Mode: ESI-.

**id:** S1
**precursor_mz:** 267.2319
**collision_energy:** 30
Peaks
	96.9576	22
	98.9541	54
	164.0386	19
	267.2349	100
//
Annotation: Best ion formula, uncertain: C17H31O2-. Retention time: 49 s.

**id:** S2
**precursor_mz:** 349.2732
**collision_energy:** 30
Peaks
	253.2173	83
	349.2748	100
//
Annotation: Best ion formula, uncertain: C22H37O3-. Confidence 0.79. Retention time: 49 s.
Possible structures for C22H38O3 [M-H]- (probability): 3-[(E)-octadec-1-enyl]oxolane-2,5-dione, CCCCCCCCCCCCCCCCC=CC1CC(=O)OC1=O 10%; 3-[(E)-nonadec-1-enyl]oxetane-2,4-dione, CCCCCCCCCCCCCCCCCC=CC1C(=O)OC1=O 3%; something else 87%
Fragment ions: 253.2173: C16H29O2- (C6H8O lost); 349.2748: C22H37O3- precursor

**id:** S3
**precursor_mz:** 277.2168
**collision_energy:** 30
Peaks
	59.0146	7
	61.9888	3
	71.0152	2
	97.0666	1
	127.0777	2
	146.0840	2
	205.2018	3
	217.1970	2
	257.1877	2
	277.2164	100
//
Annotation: Ion formula C18H29O2-; adduct and structure open. Retention time: 49 s.

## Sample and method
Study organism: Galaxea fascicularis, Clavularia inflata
Mass spectrometer: ABI Sciex 6600 TripleTOF
Method: HILIC, negative mode
Treatment: heat stress (33 °C)
Time: 72 h
Material: whole coral holobiont
Run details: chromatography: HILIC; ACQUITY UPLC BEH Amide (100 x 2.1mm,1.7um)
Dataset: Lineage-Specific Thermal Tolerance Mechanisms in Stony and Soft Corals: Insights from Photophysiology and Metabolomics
